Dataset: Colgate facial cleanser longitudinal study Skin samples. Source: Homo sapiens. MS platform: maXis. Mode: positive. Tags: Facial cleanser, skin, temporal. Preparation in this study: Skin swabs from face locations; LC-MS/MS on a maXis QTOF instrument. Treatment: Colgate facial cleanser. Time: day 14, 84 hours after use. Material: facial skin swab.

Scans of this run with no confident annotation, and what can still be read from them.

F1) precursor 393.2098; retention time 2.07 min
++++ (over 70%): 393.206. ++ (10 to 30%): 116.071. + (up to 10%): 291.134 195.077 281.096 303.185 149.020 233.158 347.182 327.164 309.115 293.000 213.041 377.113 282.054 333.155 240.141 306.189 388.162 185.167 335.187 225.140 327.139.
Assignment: Tentative composition C16H34NaO9+. This ion alone may not settle the call.

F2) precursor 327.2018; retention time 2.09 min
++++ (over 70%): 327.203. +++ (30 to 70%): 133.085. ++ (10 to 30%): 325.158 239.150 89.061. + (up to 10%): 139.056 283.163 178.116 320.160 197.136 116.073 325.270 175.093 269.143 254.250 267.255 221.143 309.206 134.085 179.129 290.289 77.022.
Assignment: [M+H]+ of C14H30O8: heptaethylene glycol, OCCOCCOCCOCCOCCOCCOCCO.

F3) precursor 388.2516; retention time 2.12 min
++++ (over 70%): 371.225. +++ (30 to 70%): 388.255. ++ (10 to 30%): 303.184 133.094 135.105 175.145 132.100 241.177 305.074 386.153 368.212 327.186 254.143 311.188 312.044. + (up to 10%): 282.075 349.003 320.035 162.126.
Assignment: Composition C16H38NO9+; not identified further. This scan alone may not settle the call.

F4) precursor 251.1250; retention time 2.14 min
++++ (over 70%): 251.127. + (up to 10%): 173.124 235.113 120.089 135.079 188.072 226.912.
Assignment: Tentative composition C12H20NaO4+. This scan alone may not settle the call.

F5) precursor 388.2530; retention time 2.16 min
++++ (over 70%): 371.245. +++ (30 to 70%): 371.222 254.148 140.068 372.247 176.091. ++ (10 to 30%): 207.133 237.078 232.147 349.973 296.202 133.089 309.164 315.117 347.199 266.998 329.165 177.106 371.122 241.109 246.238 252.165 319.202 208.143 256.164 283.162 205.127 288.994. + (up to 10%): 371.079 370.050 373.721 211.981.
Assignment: Tentative composition C20H35N3NaO3+. This scan alone may not settle the call.

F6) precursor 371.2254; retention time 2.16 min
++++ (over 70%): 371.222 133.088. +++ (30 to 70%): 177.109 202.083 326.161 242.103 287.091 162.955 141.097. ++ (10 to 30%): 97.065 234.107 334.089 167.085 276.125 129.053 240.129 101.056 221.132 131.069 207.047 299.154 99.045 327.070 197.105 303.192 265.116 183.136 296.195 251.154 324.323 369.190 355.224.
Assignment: Mass differences fit C2H5NO2 to 296.195. Fragments with one fitting formula: 99.045 C5H7O2+. Formula: undetermined. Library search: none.

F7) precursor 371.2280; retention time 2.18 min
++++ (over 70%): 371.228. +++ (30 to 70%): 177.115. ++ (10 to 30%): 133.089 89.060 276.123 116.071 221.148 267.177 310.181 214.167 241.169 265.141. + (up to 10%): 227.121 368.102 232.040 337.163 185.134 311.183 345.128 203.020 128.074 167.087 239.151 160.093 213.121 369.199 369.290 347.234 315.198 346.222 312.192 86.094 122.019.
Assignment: Composition C16H35O9+; not identified further. This scan alone may not settle the call. Much of the strong signal is not assigned to this ion.

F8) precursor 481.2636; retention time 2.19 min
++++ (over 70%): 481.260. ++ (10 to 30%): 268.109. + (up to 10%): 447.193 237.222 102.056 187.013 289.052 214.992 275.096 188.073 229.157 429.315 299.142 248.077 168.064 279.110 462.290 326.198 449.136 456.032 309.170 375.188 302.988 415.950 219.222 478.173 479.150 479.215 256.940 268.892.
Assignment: Tentative composition C20H42NaO11+. This ion alone may not settle the call.

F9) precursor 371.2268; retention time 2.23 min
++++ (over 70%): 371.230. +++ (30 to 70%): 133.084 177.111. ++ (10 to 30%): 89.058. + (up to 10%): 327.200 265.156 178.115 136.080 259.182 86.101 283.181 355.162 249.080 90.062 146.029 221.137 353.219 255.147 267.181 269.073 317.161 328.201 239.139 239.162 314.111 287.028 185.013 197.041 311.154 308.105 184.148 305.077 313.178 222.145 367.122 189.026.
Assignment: Composition C16H35O9+; not identified further.

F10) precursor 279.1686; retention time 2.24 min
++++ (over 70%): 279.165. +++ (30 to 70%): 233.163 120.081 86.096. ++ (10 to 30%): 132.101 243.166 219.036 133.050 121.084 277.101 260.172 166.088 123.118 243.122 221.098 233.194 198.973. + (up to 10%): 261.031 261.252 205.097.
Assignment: Mass differences fit CH2O2 to 233.163. Formula candidates: C15H23N2O3+ 0.51. If right, neutral C15H22N2O3, [M+H]+. If C15H23N2O3+: fragments: 233.163 C14H21N2O+, 205.097 C11H13N2O2+, 132.101 C6H14NO2+, 123.118 C9H15+, 120.081 C8H10N+, 86.096 C5H12N+. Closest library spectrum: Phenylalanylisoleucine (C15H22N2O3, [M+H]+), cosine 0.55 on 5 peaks; too weak to name it.

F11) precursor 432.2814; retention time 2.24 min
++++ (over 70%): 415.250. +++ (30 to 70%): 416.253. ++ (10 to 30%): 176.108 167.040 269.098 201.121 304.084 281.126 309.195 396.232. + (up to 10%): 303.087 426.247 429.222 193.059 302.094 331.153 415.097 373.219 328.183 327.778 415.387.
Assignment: Likely Nonaethylene glycol, OCCOCCOCCOCCOCCOCCOCCOCCOCCO (C18H38O10, [M+NH4]+). Class: Organooxygen compounds. This scan alone may not settle the call.
Structure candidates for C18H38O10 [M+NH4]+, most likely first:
- Nonaethylene glycol, OCCOCCOCCOCCOCCOCCOCCOCCOCCO, p=78%
- other, p=22%
Peak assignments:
- m/z 176.108 C11H14NO+
- m/z 415.250 C18H39O10+ loss of NH3

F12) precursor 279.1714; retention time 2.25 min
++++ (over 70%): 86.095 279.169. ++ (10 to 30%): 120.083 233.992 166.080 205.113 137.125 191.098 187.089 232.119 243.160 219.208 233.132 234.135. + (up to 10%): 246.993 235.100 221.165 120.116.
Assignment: Composition C15H23N2O3+; not identified further. This scan alone may not settle the call.

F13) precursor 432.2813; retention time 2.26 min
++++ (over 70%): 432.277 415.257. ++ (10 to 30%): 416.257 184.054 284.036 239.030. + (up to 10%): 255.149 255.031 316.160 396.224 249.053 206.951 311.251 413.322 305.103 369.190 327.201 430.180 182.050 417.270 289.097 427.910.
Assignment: Tentative composition C18H42NO10+. This scan alone may not settle the call.

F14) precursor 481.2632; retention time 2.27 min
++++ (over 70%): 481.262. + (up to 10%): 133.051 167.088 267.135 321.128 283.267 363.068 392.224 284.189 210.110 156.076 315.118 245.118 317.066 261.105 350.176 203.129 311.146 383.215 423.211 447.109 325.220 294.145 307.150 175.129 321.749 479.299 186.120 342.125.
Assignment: Composition C20H42NaO11+; not identified further. This ion alone may not settle the call.

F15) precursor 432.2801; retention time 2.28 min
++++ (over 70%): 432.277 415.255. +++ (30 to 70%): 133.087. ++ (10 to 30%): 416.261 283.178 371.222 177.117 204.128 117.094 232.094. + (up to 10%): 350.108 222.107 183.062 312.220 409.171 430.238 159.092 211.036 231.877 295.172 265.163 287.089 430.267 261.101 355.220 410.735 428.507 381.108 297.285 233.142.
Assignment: Tentative composition C18H42NO10+. This ion alone may not settle the call.
Peak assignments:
- m/z 415.255 C18H39O10+ loss of NH3
- m/z 432.277 C18H42NO10+ (precursor)
